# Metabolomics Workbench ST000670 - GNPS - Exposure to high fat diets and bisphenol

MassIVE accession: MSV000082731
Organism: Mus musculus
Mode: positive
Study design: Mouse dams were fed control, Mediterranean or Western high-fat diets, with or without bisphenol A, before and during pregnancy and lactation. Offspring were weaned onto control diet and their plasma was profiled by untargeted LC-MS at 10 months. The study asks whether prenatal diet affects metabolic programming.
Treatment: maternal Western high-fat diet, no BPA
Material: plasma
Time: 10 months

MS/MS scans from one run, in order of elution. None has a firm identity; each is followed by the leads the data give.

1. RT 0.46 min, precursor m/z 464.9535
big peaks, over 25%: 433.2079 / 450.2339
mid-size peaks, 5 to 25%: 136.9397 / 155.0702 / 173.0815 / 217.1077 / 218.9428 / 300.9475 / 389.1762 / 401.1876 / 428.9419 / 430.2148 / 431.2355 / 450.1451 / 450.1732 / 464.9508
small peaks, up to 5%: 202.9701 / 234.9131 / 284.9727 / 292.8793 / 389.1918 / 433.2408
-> Likely inorganic or metal-containing ion. This scan alone may not settle the call.

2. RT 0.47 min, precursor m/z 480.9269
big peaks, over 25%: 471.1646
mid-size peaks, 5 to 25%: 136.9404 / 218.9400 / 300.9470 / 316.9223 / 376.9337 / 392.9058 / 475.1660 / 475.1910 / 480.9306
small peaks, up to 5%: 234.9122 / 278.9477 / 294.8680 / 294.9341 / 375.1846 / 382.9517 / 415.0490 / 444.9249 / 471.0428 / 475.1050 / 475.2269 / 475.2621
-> Likely inorganic or metal-containing ion.

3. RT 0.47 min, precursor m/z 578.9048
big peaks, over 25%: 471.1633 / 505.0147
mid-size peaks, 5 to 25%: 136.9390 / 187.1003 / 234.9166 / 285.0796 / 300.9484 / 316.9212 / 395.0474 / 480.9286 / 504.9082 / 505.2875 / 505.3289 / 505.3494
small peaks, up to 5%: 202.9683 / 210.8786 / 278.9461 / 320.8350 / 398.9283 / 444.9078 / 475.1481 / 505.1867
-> Likely inorganic or metal-containing ion. This scan alone may not settle the call.

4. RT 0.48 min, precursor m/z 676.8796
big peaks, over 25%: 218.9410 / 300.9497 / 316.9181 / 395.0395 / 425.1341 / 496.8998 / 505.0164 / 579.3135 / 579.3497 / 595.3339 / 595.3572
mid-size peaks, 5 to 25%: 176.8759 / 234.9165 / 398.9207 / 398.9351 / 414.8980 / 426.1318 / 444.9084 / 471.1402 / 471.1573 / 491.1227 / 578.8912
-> Likely inorganic or metal-containing ion. This scan alone may not settle the call.

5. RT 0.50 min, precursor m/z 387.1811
big peaks, over 25%: 105.0707 [C8H9+] / 347.0232 / 347.1843 / 387.1818 [C22H27O6+ (precursor)]
mid-size peaks, 5 to 25%: 121.0639 [C8H9O+] / 277.0857 / 303.0382 / 347.1005 / 347.1373 / 347.2231
small peaks, up to 5%: 93.0707 [C7H9+] / 173.1289 / 176.8792 / 223.0261 / 263.0890 / 267.1247 / 277.1071 / 287.1393 / 302.0262 / 305.0844 / 305.1160 [C20H17O3+] / 368.9979
-> Ion C22H27O6+, likely [M+H]+ of C22H26O6; structure open.
Candidates for C22H26O6 [M+H]+, with the chance of each: Cc1ccc(C2OC3COC(c4ccc(C)cc4)OC3C(C(O)CO)O2)cc1: 0.43; Cc1ccc(C2OC3COC(c4ccccc4C)OC3C(C(O)CO)O2)cc1: 0.06; Cc1cccc(C2OC3COC(c4cccc(C)c4)OC3C(C(O)CO)O2)c1: 0.06; something else: 0.45

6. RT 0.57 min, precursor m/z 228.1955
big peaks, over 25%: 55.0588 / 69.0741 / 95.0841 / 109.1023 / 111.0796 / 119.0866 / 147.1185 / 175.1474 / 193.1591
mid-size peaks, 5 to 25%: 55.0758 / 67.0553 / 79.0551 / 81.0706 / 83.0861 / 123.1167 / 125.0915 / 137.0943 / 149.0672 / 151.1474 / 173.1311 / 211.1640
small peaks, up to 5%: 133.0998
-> Losses from the precursor: H2O + NH3 to 193.1591. Fragments with one fitting formula: 151.1474 C11H19+, 123.1167 C9H15+, 83.0861 C6H11+, 81.0706 C6H9+.

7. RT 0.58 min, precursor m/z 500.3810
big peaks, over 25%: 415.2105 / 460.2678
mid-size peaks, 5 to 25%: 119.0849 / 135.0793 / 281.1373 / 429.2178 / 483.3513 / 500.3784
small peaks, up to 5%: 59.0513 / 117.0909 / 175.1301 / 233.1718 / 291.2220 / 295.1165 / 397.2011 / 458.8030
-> Ion formula probably C24H54NO9+. This scan alone may not settle the call. Some main peaks are unassigned, so the spectrum may be mixed.

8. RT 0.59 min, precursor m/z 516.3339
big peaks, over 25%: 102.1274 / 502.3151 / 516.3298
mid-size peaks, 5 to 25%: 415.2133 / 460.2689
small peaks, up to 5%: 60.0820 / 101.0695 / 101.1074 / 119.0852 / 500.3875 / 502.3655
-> Candidate ion formulas, none certain: C30H46NO6+ (score 0.34, explains 78%). Fragments with one fitting formula: 102.1274 C6H16N+.

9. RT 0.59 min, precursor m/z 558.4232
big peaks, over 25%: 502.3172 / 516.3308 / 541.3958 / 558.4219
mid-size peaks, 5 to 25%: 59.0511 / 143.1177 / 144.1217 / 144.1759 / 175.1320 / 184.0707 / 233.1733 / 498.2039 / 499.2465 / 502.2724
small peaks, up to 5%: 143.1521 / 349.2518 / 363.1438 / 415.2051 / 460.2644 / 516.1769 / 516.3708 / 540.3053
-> Ion formula probably C27H60NO10+. This scan alone may not settle the call.

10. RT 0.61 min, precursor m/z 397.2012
big peaks, over 25%: 119.0857 [C9H11+] / 397.2067
mid-size peaks, 5 to 25%: 133.0689 / 249.2197 / 277.2143 / 295.1877
small peaks, up to 5%: 69.0359 / 222.1213 / 295.2242
-> Composition C24H29O5+; not identified further. This scan alone may not settle the call.
Candidates for C24H30O6 [M+H-H2O]+, with the chance of each: Dimethyldibenzylidene sorbitol, Cc1ccc(C2OC3COC(c4ccc(C)c(C)c4)OC3C(C(O)CO)O2)cc1C: 0.17; Cc1ccc(C)c(C2OC3COC(c4cc(C)ccc4C)OC3C(C(O)CO)O2)c1: 0.06; something else: 0.77

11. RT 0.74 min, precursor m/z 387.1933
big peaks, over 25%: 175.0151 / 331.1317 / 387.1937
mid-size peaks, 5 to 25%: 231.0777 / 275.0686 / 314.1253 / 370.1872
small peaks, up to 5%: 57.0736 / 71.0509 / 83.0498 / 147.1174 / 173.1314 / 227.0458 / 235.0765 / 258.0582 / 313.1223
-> Candidate ion formulas, none certain: C24H28NaO3+ (score 0.12, explains 66%). Losses from the precursor: C4H8 to 331.1317.

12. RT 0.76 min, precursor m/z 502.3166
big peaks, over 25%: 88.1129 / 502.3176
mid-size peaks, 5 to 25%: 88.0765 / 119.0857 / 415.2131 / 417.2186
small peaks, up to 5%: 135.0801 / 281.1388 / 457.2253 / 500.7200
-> Fragments with one fitting formula: 119.0857 C9H11+, 88.1129 C5H14N+, 88.0765 C4H10NO+.

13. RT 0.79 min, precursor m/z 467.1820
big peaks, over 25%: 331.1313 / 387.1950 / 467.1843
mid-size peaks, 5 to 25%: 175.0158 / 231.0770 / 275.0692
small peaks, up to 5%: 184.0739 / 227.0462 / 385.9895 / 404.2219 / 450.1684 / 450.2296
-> Candidate ion formulas, none certain: C21H33NaO8P+ (score 0.20, explains 86%); C23H32O8P+ (score 0.12, explains 91%).

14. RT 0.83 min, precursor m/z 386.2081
big peaks, over 25%: 313.1202 [C15H22O5P+] / 369.1829 [C19H30O5P+]
mid-size peaks, 5 to 25%: 83.0497 [C5H7O+] / 175.0152 [C6H8O4P+] / 257.0579 [C11H14O5P+] / 386.2094 [C19H33NO5P+ (precursor)]
small peaks, up to 5%: 55.0570 / 133.0645 / 145.1007 / 147.1159 / 173.0951 / 227.0473 / 373.1812
-> Ion formula probably C19H33NO5P+.

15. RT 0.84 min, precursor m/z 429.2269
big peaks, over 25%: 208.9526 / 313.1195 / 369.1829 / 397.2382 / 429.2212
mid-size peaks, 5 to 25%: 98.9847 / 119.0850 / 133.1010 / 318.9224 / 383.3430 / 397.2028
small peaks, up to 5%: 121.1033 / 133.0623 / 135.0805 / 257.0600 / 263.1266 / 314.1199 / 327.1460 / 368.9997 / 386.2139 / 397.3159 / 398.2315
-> Fragments with one fitting formula: 133.1010 C10H13+, 119.0850 C9H11+.

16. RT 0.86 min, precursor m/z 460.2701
big peaks, over 25%: 119.0858 [C9H11+] / 415.2126 [C24H31O6+] / 460.2704 [C26H38NO6+ (precursor)]
mid-size peaks, 5 to 25%: 135.0803 [C9H11O+] / 281.1383 [C15H21O5+] / 453.1678
small peaks, up to 5%: 107.0852 / 117.0693 / 129.0545 / 133.0646 / 147.0647 / 295.1181 / 397.2020 / 443.2413
-> Ion formula probably C26H38NO6+.

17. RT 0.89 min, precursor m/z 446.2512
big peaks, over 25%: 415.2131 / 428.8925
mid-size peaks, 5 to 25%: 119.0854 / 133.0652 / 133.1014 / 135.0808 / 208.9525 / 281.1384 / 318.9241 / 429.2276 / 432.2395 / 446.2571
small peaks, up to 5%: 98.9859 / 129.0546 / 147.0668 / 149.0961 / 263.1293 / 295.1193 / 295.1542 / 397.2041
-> Fragments with one fitting formula: 135.0808 C9H11O+, 133.1014 C10H13+, 119.0854 C9H11+.

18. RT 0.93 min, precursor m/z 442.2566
big peaks, over 25%: 119.0854 [C9H11+] / 397.2016 [C24H29O5+] / 442.2600 [C26H36NO5+ (precursor)]
mid-size peaks, 5 to 25%: 263.1278 [C15H19O4+] / 440.3414
small peaks, up to 5%: 129.0546 / 133.0636 / 135.0807 [C9H11O+] / 159.1182 / 198.9914 / 199.1121 / 200.9875 / 207.1026 [C12H15O3+] / 217.1212 [C14H17O2+] / 247.1330 [C15H19O3+] / 395.9262 / 400.9614 / 425.3166 / 440.1534 / 440.1710 / 440.2008 / 440.2661
-> Ion formula probably C26H36NO5+.

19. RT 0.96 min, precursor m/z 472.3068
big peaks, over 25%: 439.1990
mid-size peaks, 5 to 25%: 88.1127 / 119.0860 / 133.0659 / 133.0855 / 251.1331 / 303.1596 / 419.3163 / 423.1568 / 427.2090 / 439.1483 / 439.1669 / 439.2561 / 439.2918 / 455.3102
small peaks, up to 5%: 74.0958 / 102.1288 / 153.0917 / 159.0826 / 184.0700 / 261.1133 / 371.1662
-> Fragments with one fitting formula: 119.0860 C9H11+, 88.1127 C5H14N+.

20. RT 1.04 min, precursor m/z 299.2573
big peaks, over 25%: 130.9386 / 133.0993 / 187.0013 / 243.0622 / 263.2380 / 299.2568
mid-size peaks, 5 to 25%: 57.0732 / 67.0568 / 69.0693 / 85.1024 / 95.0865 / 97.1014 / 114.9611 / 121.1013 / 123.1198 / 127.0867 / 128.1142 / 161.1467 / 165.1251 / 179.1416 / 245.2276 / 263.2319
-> Composition C18H35O3+; not identified further. This scan alone may not settle the call. Some main peaks are unassigned, so the spectrum may be mixed.

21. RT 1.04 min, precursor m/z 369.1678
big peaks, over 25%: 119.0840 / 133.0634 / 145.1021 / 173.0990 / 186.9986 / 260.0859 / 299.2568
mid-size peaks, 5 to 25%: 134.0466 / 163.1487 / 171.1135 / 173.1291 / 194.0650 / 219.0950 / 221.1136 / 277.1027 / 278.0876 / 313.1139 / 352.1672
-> Ion formula probably C20H26NaO5+.

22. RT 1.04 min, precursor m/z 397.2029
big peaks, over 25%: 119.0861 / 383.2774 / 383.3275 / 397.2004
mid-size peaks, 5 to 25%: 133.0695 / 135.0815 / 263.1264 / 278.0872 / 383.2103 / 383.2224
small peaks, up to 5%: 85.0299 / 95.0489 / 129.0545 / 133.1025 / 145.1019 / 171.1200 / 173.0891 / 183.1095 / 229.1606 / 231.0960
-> Ion formula probably C24H29O5+. This scan alone may not settle the call.
